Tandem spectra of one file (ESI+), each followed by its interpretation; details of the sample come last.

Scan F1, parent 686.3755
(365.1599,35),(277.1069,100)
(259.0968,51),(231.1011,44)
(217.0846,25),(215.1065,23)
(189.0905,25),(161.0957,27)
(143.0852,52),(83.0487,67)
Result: [M+NH4]+ of C34H52O13; a weak lead is CC=C(C)C(=O)OC1C(C)=C2C(C1OC(=O)CCCCCCC)C(C)(OC(C)=O)CC(OC(=O)CCC)C(O)(C(C)(O)C(=O)O)C2O or something close to it. Estimated probability 0.51. RT = 4.0 min.
Candidates for C34H52O13 [M+NH4]+, with the chance of each: CC=C(C)C(=O)OC1C(C)=C2C(C1OC(=O)CCCCCCC)C(C)(OC(C)=O)CC(OC(=O)CCC)C(O)(C(C)(O)C(=O)O)C2O 0.29; something else 0.71

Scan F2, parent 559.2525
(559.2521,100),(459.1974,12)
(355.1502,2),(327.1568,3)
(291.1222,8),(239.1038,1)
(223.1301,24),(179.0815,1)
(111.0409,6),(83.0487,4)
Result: Assigned ions: 459.1974 C23H32NaO8+, 291.1222 C16H19O5+, 223.1301 C11H20NaO3+. C28H40NaO10+; most likely C28H40O10 as [M+Na]+. No structure assigned. Estimated probability 0.87. RT = 4.1 min.
Candidates for C28H40O10 [M+Na]+, with the chance of each: CC=C(C)C(=O)OC(c1cc(OC)c2c(c1)OCO2)C(C)OC(=O)C(C)(O)C(C)OC(=O)CCCCCC (in silico) 0.16; something else 0.84

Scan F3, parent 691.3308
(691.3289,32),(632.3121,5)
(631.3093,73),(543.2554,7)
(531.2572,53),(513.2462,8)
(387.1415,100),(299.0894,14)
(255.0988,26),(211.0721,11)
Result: Main product ions: 513.2462 C27H38NaO8+, 255.0988 C14H16NaO3+, 211.0721 C12H12NaO2+. [M+Na]+ of C34H52O13; best candidate, uncertain: CC=C(C)C(=O)OC1C(C)=C2C(C1OC(=O)CCCCCCC)C(C)(OC(C)=O)CC(OC(=O)CCC)C(O)(C(C)(O)C(=O)O)C2O. Estimated probability 0.66. RT = 4.0 min.
Candidates for C34H52O13 [M+Na]+, with the chance of each: CC=C(C)C(=O)OC1C(C)=C2C(C1OC(=O)CCCCCCC)C(C)(OC(C)=O)CC(OC(=O)CCC)C(O)(C(C)(O)C(=O)O)C2O 0.66; something else 0.34

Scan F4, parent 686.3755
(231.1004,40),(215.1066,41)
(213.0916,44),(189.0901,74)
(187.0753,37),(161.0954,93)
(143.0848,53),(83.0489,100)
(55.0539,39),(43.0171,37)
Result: C34H56NO13+; most likely C34H52O13 as [M+NH4]+. No structure assigned. Estimated probability 0.83. RT = 4.0 min.
Candidates for C34H52O13 [M+NH4]+, with the chance of each: CC=C(C)C(=O)OC1C(C)=C2C(C1OC(=O)CCCCCCC)C(C)(OC(C)=O)CC(OC(=O)CCC)C(O)(C(C)(O)C(=O)O)C2O 0.43; something else 0.57

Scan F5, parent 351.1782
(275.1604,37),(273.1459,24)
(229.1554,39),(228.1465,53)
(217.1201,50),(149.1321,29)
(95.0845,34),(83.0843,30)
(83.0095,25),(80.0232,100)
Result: Tentative composition C19H27O6+. This spectrum alone may not be enough to confirm it. Much of the strong signal is not assigned to this ion. RT = 4.0 min

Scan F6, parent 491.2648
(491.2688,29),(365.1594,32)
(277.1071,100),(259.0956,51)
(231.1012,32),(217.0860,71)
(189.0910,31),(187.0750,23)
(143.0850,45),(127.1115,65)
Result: C27H39O8+; most likely C27H38O8 as [M+H]+. No structure assigned. This scan alone may not settle the call. Estimated probability 0.76. RT = 4.1 min

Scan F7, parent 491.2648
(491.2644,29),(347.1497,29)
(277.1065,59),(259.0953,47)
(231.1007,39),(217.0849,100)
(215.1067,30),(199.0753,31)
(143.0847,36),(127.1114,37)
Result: C27H39O8+; most likely C27H38O8 as [M+H]+. No structure assigned. This scan alone may not settle the call. Estimated probability 0.76. RT = 4.0 min

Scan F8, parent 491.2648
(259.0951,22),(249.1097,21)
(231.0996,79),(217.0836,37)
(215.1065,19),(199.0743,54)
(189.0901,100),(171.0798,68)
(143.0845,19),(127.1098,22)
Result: C27H39O8+; most likely C27H38O8 as [M+H]+. No structure assigned. This scan alone may not settle the call. Estimated probability 0.76. RT = 4.1 min

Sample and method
Organism: Thapsia garganica
Preparation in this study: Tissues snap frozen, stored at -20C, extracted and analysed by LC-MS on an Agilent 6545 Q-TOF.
Project: Thapsia Chemical Defense
Tags: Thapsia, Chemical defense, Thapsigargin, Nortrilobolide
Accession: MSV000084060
